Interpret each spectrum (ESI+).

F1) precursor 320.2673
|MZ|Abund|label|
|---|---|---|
|113.0485|32||
|153.1192|46||
|155.1089|39||
|170.1275|58|C8H16N3O+|
|205.1168|30||
|234.2242|30||
|239.9513|39||
|248.9833|27||
|275.1746|24||
|275.2516|39||
|276.0027|31||
|303.1933|58||
|303.2398|385|C19H31N2O+ (loss of NH3)|
|304.2393|91|C18H30N3O+ (loss of CH4)|
|305.2297|26||
|317.1486|29||
|318.2770|40||
|320.2664|1000|C19H34N3O+ precursor|
Assignment: C19H34N3O+; most likely C19H33N3O as [M+H]+. No structure assigned. A better scan would help confirm this. Observed at 5.3 min.
Possible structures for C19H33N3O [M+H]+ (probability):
0.18 CC(C)CC(CCN(C(C)C)C(C)C)(C(N)=O)c1ccccn1
0.05 3-tetradecylpyrazine-2-carboxamide, CCCCCCCCCCCCCCc1nccnc1C(N)=O
0.77 none of these

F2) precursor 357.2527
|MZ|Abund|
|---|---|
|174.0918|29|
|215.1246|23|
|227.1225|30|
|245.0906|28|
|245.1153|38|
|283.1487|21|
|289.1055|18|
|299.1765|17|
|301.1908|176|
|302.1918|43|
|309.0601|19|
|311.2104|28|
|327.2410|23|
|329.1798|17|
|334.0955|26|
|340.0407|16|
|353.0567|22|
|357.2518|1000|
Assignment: Tentative composition C22H33N2O2+. Observed at 5.4 min.

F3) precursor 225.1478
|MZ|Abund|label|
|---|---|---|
|93.0671|56||
|97.1003|39||
|109.0651|132|C7H9O+|
|110.0989|48||
|111.0812|56|C7H11O+|
|127.0537|57|C10H7+ (loss of C3H14O3)|
|127.0750|78|C7H11O2+ (loss of C6H10O)|
|137.0448|61||
|154.9783|47||
|155.0690|1000|C8H11O3+ (loss of C5H10)|
|156.0705|107||
|169.0790|66||
|173.0450|38||
|173.0795|295||
|189.1298|41||
|197.1064|66||
|197.1446|42||
|225.1455|650|C13H21O3+ precursor|
Assignment: Tentative composition C13H21O3+. A better scan would help confirm this. Observed at 5.5 min.
Possible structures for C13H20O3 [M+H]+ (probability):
0.10 2-(cyclohex-3-en-1-ylmethoxy)ethyl 2-methylprop-2-enoate, C=C(C)C(=O)OCCOCC1CC=CCC1
0.90 none of these

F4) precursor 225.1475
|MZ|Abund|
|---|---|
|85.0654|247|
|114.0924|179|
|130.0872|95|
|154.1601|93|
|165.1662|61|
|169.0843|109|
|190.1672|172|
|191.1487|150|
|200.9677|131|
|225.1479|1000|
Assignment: Neutral losses: C4H8 to 169.0843. Observed at 5.0 min.

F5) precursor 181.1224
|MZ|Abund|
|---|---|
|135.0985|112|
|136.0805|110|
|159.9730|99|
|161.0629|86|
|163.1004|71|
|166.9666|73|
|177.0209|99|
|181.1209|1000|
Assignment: Tentative composition C11H17O2+. A better scan would help confirm this. Observed at 5.0 min.

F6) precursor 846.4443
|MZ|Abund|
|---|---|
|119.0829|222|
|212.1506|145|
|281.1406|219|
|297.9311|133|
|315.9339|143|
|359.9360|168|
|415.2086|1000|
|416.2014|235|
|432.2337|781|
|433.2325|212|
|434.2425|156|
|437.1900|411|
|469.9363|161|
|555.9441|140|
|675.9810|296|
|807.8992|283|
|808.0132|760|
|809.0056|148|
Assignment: Tentative composition C48H64NO12+. Another ion of the same compound would help confirm this. Much of the strong signal is not assigned to this ion. Observed at 5.2 min.

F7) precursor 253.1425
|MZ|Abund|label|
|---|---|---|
|84.0827|16||
|110.0716|9||
|141.0346|10||
|177.0930|20||
|180.9572|19||
|195.0987|22||
|196.1040|16||
|210.1085|16||
|211.1336|26|C12H19O3+ (loss of C2H2O)|
|225.1067|24||
|225.1485|162|C13H21O3+ (loss of CO)|
|226.1505|13||
|226.8547|7||
|229.0491|12||
|234.1567|28||
|235.1745|18||
|248.0647|13||
|253.1428|1000|C14H21O4+ precursor|
Assignment: C14H21O4+; most likely C14H20O4 as [M+H]+. No structure assigned. A better scan would help confirm this. Observed at 5.0 min.

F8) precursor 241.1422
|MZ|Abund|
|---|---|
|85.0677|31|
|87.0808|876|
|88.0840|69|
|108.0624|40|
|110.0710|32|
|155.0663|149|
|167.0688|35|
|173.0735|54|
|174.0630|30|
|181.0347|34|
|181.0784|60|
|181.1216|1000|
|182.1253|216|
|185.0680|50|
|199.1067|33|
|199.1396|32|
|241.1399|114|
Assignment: Tentative formulas, best first: C13H21O4+ 0.35. Neutral losses: C2H4O2 to 181.1216. Observed at 5.0 min.

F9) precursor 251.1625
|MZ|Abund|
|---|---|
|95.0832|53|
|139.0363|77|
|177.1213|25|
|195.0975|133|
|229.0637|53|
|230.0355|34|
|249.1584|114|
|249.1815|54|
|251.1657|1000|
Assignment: Tentative composition C15H23O3+. A better scan would help confirm this. Observed at 5.3 min.

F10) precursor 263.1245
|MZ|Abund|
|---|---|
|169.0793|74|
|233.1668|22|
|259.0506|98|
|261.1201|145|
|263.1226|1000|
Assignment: Composition C13H20NaO4+; not identified further. Another ion of the same compound would help confirm this. Observed at 5.0 min.

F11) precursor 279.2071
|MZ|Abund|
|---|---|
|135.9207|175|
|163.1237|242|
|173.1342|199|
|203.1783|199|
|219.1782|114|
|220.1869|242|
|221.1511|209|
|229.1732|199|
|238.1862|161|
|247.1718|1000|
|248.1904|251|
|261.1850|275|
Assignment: Tentative formulas, best first: C16H27N2O2+ 0.42. Observed at 5.3 min.

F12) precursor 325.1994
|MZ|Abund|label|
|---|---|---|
|153.0510|37||
|191.1100|46||
|199.0387|35||
|209.1155|610|C12H17O3+|
|210.1195|86||
|219.0967|31||
|237.1114|719|C13H17O4+ (loss of C5H12O)|
|238.1130|165||
|251.1291|42|C14H19O4+ (loss of C4H10O)|
|269.1384|795|C14H21O5+ (loss of C4H8)|
|270.1385|28||
|285.2695|33||
|293.1456|45||
|293.1764|266|C17H25O4+ (loss of CH4O)|
|294.1714|37||
|325.1996|1000|C18H29O5+ precursor|
Assignment: C18H29O5+; most likely C18H28O5 as [M+H]+. No structure assigned. Observed at 5.7 min.

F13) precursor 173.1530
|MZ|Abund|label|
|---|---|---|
|89.0600|88||
|95.0782|34||
|101.0503|32||
|103.0768|152|C5H11O2+ (loss of C5H10)|
|107.0870|29|C8H11+ (loss of C2H10O2)|
|117.0887|55||
|121.0861|35||
|135.1153|34||
|136.1124|12||
|149.9418|27||
|155.9613|22||
|173.1542|1000|C10H21O2+ precursor|
Assignment: Tentatively Capric acid, CCCCCCCCCC(=O)O (C10H20O2, [M+H]+). Observed at 5.5 min.
Possible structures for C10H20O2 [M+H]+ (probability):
0.53 Capric acid, CCCCCCCCCC(=O)O
0.18 Methyl nonanoate, CCCCCCCCC(=O)OC
0.29 none of these

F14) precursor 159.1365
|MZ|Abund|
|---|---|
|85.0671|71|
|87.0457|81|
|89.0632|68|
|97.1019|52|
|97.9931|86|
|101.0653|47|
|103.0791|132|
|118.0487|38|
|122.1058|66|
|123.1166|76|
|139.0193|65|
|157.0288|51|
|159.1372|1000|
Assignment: Tentative composition C9H19O2+. A better scan would help confirm this. Observed at 5.1 min.

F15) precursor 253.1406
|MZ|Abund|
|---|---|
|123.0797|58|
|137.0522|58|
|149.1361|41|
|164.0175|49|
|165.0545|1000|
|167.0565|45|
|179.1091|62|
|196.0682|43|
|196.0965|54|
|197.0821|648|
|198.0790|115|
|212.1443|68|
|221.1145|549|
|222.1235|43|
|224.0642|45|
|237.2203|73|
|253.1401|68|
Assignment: Tentative formulas, best first: C14H21O4+ 0.16. Neutral losses: CH4O to 221.1145. Observed at 5.7 min.

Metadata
Acquired on: maXis
Study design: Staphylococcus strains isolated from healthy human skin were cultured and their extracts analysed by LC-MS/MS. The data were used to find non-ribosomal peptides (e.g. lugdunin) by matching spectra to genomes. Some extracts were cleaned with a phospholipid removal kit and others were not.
Run type: blank
Project: Staphylococcus healthy skin isolates
